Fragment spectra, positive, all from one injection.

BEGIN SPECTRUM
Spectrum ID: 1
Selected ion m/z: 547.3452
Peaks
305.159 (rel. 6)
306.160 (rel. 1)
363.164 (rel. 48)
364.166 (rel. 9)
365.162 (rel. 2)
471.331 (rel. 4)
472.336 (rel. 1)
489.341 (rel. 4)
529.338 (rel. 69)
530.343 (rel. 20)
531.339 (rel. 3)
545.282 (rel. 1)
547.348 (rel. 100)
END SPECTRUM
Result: Neutral losses: H2O to 529.338. Tentative formulas, best first: C26H52NaO10+ (77% of fragment height); C32H51O5S+ (77% of fragment height). RT 5.0 min.

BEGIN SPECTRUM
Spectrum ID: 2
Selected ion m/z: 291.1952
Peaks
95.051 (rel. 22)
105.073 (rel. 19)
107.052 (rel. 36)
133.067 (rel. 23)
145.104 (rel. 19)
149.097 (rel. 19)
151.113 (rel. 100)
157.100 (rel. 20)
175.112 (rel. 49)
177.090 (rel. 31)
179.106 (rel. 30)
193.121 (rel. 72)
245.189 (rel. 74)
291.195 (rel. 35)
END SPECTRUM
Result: The ion is C18H27O3+. This scan alone may not settle the call. Much of the strong signal is not assigned to this ion. RT 5.5 min.

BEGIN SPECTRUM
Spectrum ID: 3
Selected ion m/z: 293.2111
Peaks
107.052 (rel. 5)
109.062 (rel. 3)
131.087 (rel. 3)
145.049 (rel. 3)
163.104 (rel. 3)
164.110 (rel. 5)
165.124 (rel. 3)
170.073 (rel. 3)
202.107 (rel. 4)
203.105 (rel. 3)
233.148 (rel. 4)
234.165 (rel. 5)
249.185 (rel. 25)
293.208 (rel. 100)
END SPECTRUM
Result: No annotation. RT 5.8 min.

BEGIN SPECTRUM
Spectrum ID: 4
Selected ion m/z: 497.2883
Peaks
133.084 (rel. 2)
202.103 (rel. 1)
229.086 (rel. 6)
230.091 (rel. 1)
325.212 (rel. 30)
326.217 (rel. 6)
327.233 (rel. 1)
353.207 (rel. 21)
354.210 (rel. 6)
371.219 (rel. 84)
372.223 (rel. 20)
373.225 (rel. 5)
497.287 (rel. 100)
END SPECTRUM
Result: Best ion formula, uncertain: C28H42NaO6+. Another ion of the same compound would help confirm this. RT 6.4 min.
Fragment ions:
  229.086 = C14H13O3+
  371.219 = C21H32NaO4+
  497.287 = C28H42NaO6+ (precursor)

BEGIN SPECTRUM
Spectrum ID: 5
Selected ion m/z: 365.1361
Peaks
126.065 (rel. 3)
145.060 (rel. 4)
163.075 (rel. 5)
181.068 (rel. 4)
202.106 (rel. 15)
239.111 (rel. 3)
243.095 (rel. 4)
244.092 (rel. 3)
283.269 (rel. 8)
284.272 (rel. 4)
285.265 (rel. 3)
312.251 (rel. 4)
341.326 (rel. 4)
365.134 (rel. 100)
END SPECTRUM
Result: Small ions: 145.060 C5H9N2O3+. RT 6.2 min.

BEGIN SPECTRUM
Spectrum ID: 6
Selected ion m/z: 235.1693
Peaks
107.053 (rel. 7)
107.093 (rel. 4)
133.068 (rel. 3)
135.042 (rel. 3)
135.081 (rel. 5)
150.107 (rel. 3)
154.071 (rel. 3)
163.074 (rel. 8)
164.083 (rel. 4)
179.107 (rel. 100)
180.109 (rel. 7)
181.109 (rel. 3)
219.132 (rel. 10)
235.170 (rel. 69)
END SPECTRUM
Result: [M+H]+ of C15H22O2; best candidate, uncertain: 3,5-Ditert-butyl-4-hydroxybenzaldehyde, CC(C)(C)c1cc(C=O)cc(C(C)(C)C)c1O. This scan alone may not settle the call. RT 6.1 min.
Structure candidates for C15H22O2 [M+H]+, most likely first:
  3,5-Ditert-butyl-4-hydroxybenzaldehyde, CC(C)(C)c1cc(C=O)cc(C(C)(C)C)c1O: 0.68
  3,5-Di-tert-butylsalicylaldehyde, CC(C)(C)c1cc(C=O)c(O)c(C(C)(C)C)c1: 0.14
  3,5-Di-tert-butylbenzoic acid, CC(C)(C)c1cc(C(=O)O)cc(C(C)(C)C)c1: 0.04
  not listed: 0.14
Fragment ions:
  135.081 = C9H11O+
  179.107 = C11H15O2+ (loss of C4H8)
  235.170 = C15H23O2+ (precursor)

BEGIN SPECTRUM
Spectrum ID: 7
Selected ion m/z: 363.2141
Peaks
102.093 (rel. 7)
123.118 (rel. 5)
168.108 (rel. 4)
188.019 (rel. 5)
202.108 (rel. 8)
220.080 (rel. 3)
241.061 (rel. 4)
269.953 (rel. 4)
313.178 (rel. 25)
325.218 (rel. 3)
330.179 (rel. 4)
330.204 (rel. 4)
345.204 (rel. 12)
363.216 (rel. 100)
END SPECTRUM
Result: Best ion formula, uncertain: C19H32NaO5+. This scan alone may not settle the call. RT 5.6 min.

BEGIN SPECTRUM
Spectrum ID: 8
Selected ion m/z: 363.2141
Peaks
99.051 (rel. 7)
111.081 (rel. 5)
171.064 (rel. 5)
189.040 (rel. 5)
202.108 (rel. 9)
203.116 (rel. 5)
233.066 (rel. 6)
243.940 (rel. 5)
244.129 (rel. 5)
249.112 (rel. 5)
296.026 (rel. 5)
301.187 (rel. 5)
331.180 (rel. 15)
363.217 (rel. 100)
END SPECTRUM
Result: Best ion formula, uncertain: C19H32NaO5+. This scan alone may not settle the call. RT 5.6 min.

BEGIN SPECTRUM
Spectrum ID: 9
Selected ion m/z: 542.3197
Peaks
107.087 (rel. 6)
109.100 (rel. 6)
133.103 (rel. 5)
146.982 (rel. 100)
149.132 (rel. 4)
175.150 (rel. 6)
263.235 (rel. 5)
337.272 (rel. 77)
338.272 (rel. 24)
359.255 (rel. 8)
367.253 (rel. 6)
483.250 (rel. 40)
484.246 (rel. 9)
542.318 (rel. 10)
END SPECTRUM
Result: Best ion formula, uncertain: C26H50NNaO7P+. Likely class: Glycerophospholipids. RT 5.8 min.
Fragment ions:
  107.087 = C8H11+
  146.982 = C2H5NaO4P+
  149.132 = C11H17+
  263.235 = C16H32NaO+
  337.272 = C19H38NaO3+
  359.255 = C21H36NaO3+
  483.250 = C23H41NaO7P+ (loss of C3H9N)
  484.246 = C22H40NNaO7P+ (loss of C4H10)
  542.318 = C26H50NNaO7P+ (precursor)

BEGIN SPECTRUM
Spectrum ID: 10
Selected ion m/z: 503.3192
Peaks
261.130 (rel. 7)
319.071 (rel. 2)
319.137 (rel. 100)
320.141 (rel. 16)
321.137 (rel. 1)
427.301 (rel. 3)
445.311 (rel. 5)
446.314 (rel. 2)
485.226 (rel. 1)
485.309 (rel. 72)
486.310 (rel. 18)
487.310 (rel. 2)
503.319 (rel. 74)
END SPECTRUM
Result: Ion C24H48NaO9+, likely [M+Na]+ of C24H48O9; structure open. RT 4.9 min.
Fragment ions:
  319.137 = C12H24NaO8+
  485.309 = C24H46NaO8+ (loss of H2O)
  503.319 = C24H48NaO9+ (precursor)

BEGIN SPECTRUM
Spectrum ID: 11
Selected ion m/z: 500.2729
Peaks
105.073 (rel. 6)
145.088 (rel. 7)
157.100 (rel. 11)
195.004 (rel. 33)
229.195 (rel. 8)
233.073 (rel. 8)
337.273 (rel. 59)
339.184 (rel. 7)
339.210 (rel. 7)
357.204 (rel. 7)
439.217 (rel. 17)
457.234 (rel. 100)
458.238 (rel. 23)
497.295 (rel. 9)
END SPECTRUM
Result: Tentatively the lipid LPE 18:2 (C23H44NO7P, [M+Na]+). RT 5.8 min.
Fragment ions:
  195.004 = C3H9NaO6P+
  339.210 = C19H32O3P+
  457.234 = C21H39NaO7P+ (loss of C2H5N)

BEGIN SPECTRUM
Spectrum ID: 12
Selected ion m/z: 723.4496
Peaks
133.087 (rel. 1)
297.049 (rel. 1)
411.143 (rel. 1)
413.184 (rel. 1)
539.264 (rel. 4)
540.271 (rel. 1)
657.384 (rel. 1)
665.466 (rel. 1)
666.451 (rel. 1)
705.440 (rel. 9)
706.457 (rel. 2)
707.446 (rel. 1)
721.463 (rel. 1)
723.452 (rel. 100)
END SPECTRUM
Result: Neutral losses: H2O to 705.440. Tentative formulas, best first: C43H63O9+ (69% of fragment height). RT 5.0 min.

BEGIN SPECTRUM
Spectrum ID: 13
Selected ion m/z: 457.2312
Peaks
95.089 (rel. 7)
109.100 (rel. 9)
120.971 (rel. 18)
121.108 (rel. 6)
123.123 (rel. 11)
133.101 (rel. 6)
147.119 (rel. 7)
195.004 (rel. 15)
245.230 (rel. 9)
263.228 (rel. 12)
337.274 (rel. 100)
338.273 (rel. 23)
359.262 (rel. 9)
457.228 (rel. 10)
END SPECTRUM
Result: Probably LPA 18:2, C21H39O7P, as [M+Na]+. This scan alone may not settle the call. RT 6.0 min.
Fragment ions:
  133.101 = C10H13+
  195.004 = C3H9NaO6P+
  337.274 = C19H38NaO3+

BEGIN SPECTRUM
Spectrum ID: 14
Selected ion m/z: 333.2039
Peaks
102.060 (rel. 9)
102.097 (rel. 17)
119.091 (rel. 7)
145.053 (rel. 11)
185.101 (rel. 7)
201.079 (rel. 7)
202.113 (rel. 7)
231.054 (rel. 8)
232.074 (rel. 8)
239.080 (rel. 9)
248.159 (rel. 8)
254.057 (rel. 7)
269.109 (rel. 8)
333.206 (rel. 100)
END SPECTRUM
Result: The ion is C18H30NaO4+. Another ion of the same compound would help confirm this. RT 5.2 min.

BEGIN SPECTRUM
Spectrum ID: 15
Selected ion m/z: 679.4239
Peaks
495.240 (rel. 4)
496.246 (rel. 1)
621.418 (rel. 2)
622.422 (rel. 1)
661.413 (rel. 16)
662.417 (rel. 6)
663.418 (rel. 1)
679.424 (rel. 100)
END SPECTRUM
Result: Neutral losses: H2O to 661.413. Tentative formulas, best first: C41H59O8+ (92% of fragment height). RT 5.1 min.

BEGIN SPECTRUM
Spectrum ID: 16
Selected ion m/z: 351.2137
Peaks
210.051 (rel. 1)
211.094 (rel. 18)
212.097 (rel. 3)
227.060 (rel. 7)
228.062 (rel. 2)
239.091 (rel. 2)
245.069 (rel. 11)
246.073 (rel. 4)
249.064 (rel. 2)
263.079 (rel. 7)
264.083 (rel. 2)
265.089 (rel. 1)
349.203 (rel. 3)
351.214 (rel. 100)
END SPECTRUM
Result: Tentatively the lipid FA 18:2;O3 (C18H32O5, [M+Na]+). RT 5.2 min.

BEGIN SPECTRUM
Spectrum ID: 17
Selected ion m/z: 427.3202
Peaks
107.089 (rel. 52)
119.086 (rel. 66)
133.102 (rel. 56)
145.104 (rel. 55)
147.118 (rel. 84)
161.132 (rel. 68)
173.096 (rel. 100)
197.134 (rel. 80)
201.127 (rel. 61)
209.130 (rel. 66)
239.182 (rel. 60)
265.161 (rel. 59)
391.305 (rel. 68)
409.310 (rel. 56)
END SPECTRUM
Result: The ion is C28H43O3+. RT 6.8 min.

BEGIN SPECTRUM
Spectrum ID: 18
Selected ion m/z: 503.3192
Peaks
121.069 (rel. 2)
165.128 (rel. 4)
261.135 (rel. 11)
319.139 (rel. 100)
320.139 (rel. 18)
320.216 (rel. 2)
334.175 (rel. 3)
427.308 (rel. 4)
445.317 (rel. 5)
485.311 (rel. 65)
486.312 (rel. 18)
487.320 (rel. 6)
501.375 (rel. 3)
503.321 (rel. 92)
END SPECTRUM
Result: Ion C24H48NaO9+, likely [M+Na]+ of C24H48O9; structure open. RT 5.0 min.
Fragment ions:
  261.135 = C12H21O6+
  319.139 = C12H24NaO8+
  427.308 = C24H43O6+ (loss of H5NaO3)
  485.311 = C24H46NaO8+ (loss of H2O)
  503.321 = C24H48NaO9+ (precursor)

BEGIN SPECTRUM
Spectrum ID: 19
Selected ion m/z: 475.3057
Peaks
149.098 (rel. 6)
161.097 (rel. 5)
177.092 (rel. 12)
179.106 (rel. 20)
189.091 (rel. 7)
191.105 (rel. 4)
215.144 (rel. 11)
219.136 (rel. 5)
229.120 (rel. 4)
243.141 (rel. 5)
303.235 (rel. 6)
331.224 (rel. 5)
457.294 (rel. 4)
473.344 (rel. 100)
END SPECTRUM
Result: Best ion formula, uncertain: C28H43O6+. This scan alone may not settle the call. Much of the strong signal is not assigned to this ion. RT 6.7 min.

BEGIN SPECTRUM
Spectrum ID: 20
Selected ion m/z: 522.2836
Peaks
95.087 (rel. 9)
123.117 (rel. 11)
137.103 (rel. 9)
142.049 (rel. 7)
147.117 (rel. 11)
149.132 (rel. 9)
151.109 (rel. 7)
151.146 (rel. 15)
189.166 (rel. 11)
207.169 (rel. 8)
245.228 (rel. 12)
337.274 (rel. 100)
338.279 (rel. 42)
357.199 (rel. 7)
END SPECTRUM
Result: Probably LPS 18:2, C24H44NO9P, as [M+H]+. RT 5.6 min.
Fragment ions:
  123.117 = C9H15+
  147.117 = C11H15+
  149.132 = C11H17+
  245.228 = C18H29+
  337.274 = C21H37O3+

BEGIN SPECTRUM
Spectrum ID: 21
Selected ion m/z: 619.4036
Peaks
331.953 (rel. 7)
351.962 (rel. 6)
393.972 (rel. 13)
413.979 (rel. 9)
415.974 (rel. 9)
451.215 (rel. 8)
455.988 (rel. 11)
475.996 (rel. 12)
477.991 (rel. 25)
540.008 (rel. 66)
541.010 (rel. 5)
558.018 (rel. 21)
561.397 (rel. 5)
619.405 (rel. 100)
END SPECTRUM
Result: Best ion formula, uncertain: C30H60NaO11+. Much of the strong signal is not assigned to this ion. RT 6.4 min.

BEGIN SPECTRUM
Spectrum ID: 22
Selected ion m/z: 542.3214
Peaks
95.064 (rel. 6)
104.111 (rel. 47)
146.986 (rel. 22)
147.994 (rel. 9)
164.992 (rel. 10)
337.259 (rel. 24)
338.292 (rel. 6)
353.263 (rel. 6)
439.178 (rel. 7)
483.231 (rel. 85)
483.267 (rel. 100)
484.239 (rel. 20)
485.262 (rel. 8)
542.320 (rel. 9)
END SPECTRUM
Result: Best ion formula, uncertain: C26H50NNaO7P+. This scan alone may not settle the call. RT 5.8 min.

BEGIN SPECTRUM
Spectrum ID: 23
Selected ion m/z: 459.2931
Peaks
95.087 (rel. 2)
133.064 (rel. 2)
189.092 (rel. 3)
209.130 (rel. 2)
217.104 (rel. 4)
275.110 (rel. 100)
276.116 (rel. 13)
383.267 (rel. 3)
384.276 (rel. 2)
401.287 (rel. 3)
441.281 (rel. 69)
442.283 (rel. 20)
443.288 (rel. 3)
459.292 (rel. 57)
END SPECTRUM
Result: Ion C22H44NaO8+, likely [M+Na]+ of C22H44O8; structure open. RT 4.9 min.
Fragment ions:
  275.110 = C10H20NaO7+
  441.281 = C22H42NaO7+ (loss of H2O)
  459.292 = C22H44NaO8+ (precursor)

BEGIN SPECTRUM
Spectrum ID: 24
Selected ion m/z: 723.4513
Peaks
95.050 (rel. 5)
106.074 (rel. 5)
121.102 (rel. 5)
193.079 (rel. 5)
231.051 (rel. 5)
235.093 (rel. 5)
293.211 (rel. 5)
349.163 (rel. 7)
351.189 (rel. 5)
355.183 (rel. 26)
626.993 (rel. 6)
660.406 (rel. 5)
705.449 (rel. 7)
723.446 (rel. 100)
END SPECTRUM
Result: Small ions: 121.102 C9H13+, 95.050 C6H7O+. RT 5.1 min.

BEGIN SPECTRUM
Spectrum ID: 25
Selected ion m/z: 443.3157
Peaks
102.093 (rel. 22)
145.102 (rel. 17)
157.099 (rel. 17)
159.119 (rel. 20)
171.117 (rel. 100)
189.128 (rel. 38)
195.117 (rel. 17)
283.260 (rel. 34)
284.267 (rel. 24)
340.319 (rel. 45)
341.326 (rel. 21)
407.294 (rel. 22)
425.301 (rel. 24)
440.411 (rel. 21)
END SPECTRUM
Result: The ion is C28H43O4+. This scan alone may not settle the call. RT 6.8 min.

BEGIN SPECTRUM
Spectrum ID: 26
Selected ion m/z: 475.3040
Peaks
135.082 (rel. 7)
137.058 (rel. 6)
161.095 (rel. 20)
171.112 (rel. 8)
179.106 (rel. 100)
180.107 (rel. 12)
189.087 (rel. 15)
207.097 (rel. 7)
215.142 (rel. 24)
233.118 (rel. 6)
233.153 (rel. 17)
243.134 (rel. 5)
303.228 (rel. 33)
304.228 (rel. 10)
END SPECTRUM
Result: Best ion formula, uncertain: C28H43O6+. This scan alone may not settle the call. RT 6.3 min.

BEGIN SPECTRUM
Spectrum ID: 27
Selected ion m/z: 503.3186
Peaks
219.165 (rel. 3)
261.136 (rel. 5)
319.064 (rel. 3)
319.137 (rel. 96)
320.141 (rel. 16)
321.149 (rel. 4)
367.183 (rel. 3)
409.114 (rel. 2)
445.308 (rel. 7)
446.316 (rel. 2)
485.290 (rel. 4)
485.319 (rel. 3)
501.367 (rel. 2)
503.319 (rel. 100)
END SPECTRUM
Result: Ion C24H48NaO9+, likely [M+Na]+ of C24H48O9; structure open. This scan alone may not settle the call. RT 5.1 min.
Fragment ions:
  319.137 = C12H24NaO8+
  503.319 = C24H48NaO9+ (precursor)

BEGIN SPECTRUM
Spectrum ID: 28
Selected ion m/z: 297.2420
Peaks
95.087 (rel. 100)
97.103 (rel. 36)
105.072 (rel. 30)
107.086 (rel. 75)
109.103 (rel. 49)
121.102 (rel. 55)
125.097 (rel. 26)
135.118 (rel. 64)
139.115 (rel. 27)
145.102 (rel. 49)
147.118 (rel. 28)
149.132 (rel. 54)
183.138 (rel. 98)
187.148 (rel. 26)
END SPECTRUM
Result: The ion is C18H33O3+. RT 6.5 min.

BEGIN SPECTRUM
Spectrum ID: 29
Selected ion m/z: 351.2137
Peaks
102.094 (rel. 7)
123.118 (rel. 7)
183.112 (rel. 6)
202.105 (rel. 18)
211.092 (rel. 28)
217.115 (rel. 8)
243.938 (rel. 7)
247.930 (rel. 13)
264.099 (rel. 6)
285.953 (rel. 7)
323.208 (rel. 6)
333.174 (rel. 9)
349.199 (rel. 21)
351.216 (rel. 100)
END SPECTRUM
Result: The ion is C18H32NaO5+. This scan alone may not settle the call. RT 5.2 min.

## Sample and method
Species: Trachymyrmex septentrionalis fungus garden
Acquired on: maXis
Material: fungus garden
Extract: dichloromethane:methanol 2:1
Method: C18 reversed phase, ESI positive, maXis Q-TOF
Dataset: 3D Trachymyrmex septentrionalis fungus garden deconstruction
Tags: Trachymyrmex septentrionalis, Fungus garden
